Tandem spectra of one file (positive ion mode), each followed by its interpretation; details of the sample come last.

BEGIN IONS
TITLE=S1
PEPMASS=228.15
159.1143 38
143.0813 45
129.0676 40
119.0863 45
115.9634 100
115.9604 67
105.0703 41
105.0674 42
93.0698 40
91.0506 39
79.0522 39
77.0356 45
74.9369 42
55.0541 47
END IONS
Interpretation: Small ions: 105.0703 C8H9+, 93.0698 C7H9+, 55.0541 C4H7+. Formula: undetermined. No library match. tR 32.4 min.

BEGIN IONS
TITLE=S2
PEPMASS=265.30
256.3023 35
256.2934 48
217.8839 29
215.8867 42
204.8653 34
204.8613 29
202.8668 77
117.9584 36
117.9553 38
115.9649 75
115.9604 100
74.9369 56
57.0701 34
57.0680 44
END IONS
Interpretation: Small ions: 57.0701 C4H9+. Formula: undetermined. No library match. tR 32.4 min.

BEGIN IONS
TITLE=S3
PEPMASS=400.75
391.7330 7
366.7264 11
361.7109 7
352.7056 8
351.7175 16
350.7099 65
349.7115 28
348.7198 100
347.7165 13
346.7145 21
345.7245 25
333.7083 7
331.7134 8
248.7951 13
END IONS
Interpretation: Likely inorganic or metal-containing ion. A better scan would help confirm this. tR 32.4 min.

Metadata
Source given for the study: Water
Method: in-house method, reversed-phase LC-HRMS
Material: drinking water passive sampler extract
